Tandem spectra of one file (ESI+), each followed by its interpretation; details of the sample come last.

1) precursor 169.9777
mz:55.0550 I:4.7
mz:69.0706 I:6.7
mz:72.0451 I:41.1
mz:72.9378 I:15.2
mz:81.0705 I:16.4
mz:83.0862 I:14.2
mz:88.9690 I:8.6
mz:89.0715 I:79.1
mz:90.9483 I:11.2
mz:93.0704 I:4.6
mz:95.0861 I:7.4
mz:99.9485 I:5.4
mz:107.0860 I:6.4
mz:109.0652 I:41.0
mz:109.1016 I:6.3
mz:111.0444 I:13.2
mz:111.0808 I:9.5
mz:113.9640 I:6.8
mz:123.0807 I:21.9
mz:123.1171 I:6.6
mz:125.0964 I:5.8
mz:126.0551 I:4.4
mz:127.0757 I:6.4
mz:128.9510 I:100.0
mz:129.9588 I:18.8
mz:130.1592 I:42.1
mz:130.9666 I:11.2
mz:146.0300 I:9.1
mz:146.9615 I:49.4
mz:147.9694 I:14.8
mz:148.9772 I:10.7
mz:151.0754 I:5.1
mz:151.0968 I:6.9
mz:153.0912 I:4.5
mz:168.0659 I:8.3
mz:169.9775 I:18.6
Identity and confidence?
Likely iron adduct ion: FeC4H6N2O2+. A better scan would help confirm this. Estimated probability 0.95. Retention 598 s.

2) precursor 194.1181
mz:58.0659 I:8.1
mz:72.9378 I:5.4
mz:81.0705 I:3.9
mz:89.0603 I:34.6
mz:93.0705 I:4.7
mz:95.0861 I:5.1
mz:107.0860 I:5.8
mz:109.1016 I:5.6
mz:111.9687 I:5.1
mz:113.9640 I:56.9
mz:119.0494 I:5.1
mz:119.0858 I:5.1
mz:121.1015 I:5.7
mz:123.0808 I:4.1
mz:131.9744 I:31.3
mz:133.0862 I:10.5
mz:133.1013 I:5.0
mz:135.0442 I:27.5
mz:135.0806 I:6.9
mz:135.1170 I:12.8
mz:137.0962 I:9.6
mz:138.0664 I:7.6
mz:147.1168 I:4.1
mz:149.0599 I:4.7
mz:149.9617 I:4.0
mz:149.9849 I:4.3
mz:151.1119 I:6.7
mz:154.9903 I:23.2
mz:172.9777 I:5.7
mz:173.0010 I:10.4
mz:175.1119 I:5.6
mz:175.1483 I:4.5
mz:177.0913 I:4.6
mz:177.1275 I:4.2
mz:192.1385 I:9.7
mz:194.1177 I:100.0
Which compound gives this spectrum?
Likely formula C11H15NO2 ([M+H]+, ion C11H16NO2+). Retention 600 s.

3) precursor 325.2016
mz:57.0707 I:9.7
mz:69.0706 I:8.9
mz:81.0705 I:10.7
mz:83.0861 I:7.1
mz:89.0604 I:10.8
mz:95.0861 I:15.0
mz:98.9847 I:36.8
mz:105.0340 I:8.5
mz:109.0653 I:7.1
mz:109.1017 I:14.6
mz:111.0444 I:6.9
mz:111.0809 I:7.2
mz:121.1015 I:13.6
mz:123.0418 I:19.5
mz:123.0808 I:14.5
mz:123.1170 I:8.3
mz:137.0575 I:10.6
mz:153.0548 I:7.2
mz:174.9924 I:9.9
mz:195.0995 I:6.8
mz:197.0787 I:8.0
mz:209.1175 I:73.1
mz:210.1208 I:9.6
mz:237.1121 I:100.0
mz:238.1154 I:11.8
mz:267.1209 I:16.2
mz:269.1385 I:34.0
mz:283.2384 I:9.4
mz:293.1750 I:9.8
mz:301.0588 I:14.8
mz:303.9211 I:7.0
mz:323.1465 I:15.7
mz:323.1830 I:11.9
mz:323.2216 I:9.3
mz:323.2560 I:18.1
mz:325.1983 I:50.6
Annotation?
Precursor loses C4H8 to 269.1385. Small ions: 123.1170 C9H15+, 123.0808 C8H11O+, 121.1015 C9H13+, 111.0809 C7H11O+, 111.0444 C6H7O2+, 109.1017 C8H13+, 109.0653 C7H9O+, 95.0861 C7H11+, 89.0604 C4H9O2+, 83.0861 C6H11+, 81.0705 C6H9+, 69.0706 C5H9+, 57.0707 C4H9+. No confident formula. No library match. Retention 601 s.

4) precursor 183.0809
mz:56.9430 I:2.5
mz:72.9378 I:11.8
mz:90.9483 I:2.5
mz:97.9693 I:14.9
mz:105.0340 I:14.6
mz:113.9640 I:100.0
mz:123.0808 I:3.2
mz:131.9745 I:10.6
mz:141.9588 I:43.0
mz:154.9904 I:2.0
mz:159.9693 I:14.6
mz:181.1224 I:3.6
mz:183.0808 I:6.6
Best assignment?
Ion formula probably C13H11O+. Much of the strong signal is not assigned to this ion. Retention 601 s.

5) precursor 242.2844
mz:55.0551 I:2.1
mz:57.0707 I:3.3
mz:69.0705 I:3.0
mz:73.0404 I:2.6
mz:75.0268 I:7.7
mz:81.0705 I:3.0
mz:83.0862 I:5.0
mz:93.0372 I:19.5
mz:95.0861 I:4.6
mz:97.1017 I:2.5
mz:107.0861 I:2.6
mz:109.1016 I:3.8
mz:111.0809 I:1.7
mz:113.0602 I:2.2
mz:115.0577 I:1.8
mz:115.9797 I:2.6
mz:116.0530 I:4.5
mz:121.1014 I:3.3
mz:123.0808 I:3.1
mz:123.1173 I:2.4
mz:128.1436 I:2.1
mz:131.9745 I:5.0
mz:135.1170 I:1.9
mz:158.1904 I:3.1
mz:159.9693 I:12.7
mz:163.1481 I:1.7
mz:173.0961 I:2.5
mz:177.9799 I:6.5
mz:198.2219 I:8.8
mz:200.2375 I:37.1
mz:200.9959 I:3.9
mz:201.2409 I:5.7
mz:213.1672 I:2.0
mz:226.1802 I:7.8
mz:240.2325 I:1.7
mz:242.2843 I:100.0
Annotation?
Composition C16H36N+; not identified further. Retention 601 s.

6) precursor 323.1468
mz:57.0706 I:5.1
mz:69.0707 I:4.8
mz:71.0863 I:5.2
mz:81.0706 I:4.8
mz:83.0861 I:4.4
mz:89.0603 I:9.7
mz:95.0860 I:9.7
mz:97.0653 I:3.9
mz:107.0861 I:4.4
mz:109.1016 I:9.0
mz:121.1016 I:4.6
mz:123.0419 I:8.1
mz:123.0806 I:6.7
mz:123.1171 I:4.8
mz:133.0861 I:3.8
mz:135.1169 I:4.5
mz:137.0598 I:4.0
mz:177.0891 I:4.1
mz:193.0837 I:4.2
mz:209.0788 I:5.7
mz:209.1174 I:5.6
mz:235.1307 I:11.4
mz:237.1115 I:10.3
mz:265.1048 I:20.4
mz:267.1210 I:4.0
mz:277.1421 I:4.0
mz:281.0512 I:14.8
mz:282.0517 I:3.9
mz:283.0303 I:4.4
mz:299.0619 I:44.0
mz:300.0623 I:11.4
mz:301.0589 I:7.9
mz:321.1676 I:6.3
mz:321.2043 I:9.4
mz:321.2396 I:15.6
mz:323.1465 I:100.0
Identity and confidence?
Small ions: 135.1169 C10H15+, 133.0861 C6H13O3+, 123.1171 C9H15+, 123.0806 C8H11O+, 121.1016 C9H13+, 109.1016 C8H13+, 107.0861 C8H11+, 97.0653 C6H9O+, 95.0860 C7H11+, 89.0603 C4H9O2+, 83.0861 C6H11+, 81.0706 C6H9+, 71.0863 C5H11+, 69.0707 C5H9+, 57.0706 C4H9+. Often a marker: 89.0603 (polyethylene glycol unit); isomers are possible. No confident formula. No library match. Retention 602 s.

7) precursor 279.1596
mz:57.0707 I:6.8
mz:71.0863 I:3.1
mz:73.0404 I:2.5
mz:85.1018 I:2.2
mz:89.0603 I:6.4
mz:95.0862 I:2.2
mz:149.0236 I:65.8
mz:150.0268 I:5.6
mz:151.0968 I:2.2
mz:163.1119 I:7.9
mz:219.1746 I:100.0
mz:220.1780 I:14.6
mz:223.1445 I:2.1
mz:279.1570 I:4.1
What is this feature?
[M+H]+ of C16H22O4; a weak lead is Diisobutyl phthalate, CC(C)COC(=O)c1ccccc1C(=O)OCC(C)C or something close to it. Class: Benzene and substituted derivatives. Estimated probability 0.56. Retention 603 s.
Ranked candidates for C16H22O4 [M+H]+: Dibutyl phthalate, CCCCOC(=O)c1ccccc1C(=O)OCCCC: 30%; Diisobutyl phthalate, CC(C)COC(=O)c1ccccc1C(=O)OCC(C)C: 9%; Di-tert-butyl phthalate, CC(C)(C)OC(=O)c1ccccc1C(=O)OC(C)(C)C: 6%; none of these: 55%
Fragment ions: 279.1570: precursor; 163.1119: C11H15O+ (C5H8O3 lost); 149.0236: C8H5O3+ (C8H18O lost); 57.0707: C4H9+

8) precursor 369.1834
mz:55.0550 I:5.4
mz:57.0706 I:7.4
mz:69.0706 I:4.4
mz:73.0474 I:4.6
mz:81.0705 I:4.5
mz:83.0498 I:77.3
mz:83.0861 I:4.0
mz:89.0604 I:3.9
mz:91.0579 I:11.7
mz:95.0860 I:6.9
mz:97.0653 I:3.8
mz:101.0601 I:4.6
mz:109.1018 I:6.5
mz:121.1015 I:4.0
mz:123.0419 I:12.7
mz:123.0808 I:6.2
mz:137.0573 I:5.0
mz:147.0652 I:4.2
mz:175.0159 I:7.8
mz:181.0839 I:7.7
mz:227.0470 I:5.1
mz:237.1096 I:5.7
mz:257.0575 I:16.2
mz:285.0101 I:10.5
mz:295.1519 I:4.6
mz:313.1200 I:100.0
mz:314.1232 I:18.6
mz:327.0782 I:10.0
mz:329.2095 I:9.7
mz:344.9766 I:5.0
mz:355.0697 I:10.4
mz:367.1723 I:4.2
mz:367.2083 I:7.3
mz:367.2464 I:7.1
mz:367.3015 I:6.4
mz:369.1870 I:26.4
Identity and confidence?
Precursor loses C4H8 to 313.1200. Small ions: 123.0808 C8H11O+, 109.1018 C8H13+, 95.0860 C7H11+, 83.0498 C5H7O+, 57.0706 C4H9+, 55.0550 C4H7+. Formula candidates: C19H30O5P+ 0.44. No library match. Retention 603 s.

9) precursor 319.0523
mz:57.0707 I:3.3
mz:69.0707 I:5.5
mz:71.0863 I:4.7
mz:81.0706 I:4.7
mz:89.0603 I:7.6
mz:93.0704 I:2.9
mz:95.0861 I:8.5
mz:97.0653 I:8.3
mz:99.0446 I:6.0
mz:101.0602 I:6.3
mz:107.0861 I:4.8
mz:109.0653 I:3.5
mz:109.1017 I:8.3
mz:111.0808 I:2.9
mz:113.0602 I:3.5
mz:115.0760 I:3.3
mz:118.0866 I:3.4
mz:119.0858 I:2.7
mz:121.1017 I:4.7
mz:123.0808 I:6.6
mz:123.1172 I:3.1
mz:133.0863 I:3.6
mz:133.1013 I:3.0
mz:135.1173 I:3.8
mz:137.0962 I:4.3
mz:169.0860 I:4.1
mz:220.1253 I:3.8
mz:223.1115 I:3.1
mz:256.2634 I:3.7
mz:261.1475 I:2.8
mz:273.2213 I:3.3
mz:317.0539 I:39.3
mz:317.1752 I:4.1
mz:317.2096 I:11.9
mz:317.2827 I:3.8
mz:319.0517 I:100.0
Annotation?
Small ions: 118.0866 C5H12NO2+, 115.0760 C6H11O2+, 113.0602 C6H9O2+, 111.0808 C7H11O+, 109.1017 C8H13+, 109.0653 C7H9O+, 107.0861 C8H11+, 101.0602 C5H9O2+, 99.0446 C5H7O2+, 97.0653 C6H9O+, 95.0861 C7H11+, 93.0704 C7H9+, 89.0603 C4H9O2+, 81.0706 C6H9+, 71.0863 C5H11+, 69.0707 C5H9+, 57.0707 C4H9+. Often a marker: 89.0603 (polyethylene glycol unit); isomers are possible. No confident formula. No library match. Retention 605 s.

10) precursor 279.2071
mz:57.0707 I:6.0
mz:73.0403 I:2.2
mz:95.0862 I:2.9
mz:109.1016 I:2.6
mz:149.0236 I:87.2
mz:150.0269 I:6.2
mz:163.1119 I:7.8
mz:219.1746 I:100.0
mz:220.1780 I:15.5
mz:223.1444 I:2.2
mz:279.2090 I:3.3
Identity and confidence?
Likely formula C16H26N2O2 ([M+H]+, ion C16H27N2O2+). Much of the strong signal is not assigned to this ion. Retention 605 s.

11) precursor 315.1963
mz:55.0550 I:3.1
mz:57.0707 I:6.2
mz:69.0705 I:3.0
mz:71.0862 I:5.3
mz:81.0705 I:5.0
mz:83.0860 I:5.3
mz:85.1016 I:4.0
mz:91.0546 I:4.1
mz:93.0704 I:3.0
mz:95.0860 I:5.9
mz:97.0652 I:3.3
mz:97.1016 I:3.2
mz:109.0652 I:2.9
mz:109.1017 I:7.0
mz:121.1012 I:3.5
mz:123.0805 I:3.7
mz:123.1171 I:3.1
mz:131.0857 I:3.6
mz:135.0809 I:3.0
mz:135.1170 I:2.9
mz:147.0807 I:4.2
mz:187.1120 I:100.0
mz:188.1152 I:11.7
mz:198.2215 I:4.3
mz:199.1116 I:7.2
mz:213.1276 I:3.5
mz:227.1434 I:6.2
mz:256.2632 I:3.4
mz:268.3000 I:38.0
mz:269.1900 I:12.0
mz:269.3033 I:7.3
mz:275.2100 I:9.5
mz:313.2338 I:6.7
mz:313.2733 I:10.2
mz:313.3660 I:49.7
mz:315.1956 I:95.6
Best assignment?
[M+H]+ of C20H26O3; best candidate, uncertain: CC(C)c1ccc2c(c1)C(=O)CC1C(C)(C(=O)O)CCCC21C. Class: Prenol lipids. Estimated probability 0.52. Retention 605 s.
Ranked candidates for C20H26O3 [M+H]+: CC(C)c1ccc2c(c1)C(=O)CC1C(C)(C(=O)O)CCCC21C: 52%; 12-Oxograndiflorenic acid, C=C1CC23CCC4C(C)(C(=O)O)CCCC4(C)C2=CC(=O)C1C3: 3%; none of these: 45%
Fragment ions: 315.1956: precursor; 269.1900: C19H25O+ (CH2O2 lost); 227.1434: C16H19O+ (C4H8O2 lost); 199.1116: C14H15O+ (C6H12O2 lost); 187.1120: C13H15O+ (C7H12O2 lost); 147.0807: C10H11O+ (C10H16O2 lost); 109.1017: C8H13+; 95.0860: C7H11+; 91.0546: C7H7+; 85.1016: C6H13+; 83.0860: C6H11+; 81.0705: C6H9+; 71.0862: C5H11+; 57.0707: C4H9+

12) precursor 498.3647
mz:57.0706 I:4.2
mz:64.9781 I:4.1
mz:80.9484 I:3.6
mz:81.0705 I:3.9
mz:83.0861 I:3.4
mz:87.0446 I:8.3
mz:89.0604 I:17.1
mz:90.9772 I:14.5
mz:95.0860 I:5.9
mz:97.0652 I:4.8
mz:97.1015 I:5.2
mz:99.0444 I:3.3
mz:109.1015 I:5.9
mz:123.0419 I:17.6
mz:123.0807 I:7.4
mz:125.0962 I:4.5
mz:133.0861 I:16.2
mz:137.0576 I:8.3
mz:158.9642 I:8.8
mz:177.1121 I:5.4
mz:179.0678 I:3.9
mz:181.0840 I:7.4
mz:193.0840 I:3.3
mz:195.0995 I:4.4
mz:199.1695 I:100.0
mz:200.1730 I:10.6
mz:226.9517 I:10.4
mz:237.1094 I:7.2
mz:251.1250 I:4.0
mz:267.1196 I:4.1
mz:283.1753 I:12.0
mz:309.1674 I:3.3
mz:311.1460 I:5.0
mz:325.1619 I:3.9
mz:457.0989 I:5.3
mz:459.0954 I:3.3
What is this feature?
[M+NH4]+ of C24H48O9; best candidate, uncertain: CCCCCCCCCC(=O)OCCOCCOCCOCCOCCOCCOCCO. Estimated probability 0.53. Retention 607 s.
Ranked candidates for C24H48O9 [M+NH4]+: CCCCCCCCCC(=O)OCCOCCOCCOCCOCCOCCOCCO: 53%; none of these: 47%
Fragment ions: 283.1753: C12H27O7+; 199.1695: C12H23O2+; 177.1121: C8H17O4+; 133.0861: C6H13O3+; 125.0962: C8H13O+; 123.0807: C8H11O+; 109.1015: C8H13+; 97.1015: C7H13+; 97.0652: C6H9O+; 95.0860: C7H11+; 89.0604: C4H9O2+; 87.0446: C4H7O2+; 57.0706: C4H9+

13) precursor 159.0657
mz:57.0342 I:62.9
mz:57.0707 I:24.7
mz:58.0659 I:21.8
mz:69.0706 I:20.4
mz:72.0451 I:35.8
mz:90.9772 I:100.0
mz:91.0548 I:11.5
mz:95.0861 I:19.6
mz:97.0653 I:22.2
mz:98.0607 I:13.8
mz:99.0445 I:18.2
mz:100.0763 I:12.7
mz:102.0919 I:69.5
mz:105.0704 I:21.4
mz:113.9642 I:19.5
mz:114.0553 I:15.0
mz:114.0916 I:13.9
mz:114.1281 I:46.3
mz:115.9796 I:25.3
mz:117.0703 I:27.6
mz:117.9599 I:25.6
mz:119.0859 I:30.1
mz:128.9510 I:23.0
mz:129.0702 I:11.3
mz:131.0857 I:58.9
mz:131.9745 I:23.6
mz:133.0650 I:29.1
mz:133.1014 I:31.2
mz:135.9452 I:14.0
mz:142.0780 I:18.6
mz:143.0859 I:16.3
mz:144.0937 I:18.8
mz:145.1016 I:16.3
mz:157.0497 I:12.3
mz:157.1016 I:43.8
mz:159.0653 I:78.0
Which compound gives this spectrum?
Likely formula C7H10O4 ([M+H]+, ion C7H11O4+). Retention 609 s.

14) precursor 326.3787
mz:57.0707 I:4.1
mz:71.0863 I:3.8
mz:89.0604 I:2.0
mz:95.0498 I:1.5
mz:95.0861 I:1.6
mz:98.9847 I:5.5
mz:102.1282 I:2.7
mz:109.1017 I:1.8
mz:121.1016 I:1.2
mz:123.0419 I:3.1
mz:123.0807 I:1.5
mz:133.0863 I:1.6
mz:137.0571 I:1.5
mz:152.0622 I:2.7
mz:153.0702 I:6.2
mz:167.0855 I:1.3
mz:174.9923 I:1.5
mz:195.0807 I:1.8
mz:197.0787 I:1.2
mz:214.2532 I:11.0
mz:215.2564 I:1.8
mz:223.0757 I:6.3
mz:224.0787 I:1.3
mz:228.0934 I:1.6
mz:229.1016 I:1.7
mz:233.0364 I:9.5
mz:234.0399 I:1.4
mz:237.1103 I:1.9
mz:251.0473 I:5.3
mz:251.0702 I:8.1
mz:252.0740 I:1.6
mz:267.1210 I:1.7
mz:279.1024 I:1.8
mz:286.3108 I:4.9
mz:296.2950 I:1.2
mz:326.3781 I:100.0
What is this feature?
Ion formula probably C22H48N+. Retention 610 s.

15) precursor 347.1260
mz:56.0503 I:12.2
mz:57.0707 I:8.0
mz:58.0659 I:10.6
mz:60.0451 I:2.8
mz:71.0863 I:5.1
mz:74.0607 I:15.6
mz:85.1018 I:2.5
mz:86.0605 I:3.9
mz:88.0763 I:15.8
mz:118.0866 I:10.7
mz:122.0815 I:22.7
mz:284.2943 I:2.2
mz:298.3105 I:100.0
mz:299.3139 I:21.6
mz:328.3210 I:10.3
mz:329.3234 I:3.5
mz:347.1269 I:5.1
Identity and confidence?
Ion formula probably C20H20NaO4+. This ion alone may not settle the call. Retention 611 s.

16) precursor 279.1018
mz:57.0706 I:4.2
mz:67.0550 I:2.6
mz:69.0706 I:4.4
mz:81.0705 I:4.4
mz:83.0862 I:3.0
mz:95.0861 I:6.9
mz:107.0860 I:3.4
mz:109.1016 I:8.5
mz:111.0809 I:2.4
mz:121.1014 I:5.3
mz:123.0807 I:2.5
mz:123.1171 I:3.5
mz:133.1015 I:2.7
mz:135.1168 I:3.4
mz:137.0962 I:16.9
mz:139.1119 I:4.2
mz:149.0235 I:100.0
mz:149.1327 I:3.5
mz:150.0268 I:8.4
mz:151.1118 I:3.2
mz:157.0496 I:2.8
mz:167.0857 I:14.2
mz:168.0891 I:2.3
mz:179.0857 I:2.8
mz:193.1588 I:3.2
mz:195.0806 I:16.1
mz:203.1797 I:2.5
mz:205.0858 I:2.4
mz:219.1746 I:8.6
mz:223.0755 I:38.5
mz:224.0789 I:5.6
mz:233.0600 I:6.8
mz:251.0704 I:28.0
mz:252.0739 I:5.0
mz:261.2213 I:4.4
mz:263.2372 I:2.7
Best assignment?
Likely formula C18H14O3 ([M+H]+, ion C18H15O3+). Estimated probability 0.75. Retention 611 s.
Ranked candidates for C18H14O3 [M+H]+: 2-ethoxy-3-phenylnaphthalene-1,4-dione, CCOC1=C(c2ccccc2)C(=O)c2ccccc2C1=O: 34%; 2-ethoxy-6-phenylnaphthalene-1,4-dione, CCOC1=CC(=O)c2cc(-c3ccccc3)ccc2C1=O: 5%; none of these: 61%
Fragment ions: 251.0704: C16H11O3+ (C2H4 lost); 233.0600: C16H9O2+ (C2H6O lost); 223.0755: C15H11O2+ (C3H4O lost); 195.0806: C14H11O+ (C4H4O2 lost); 167.0857: C13H11+ (C5H4O3 lost); 149.0235: C8H5O3+ (C10H10 lost); 81.0705: C6H9+ (C12H6O3 lost)

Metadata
Instrument: Q Exactive HF-X
Run type: blank
Method: positive mode, MS2, Q Exactive HF-X
Study: DOM Interlab-LCMS 2021 - lab 18
Repository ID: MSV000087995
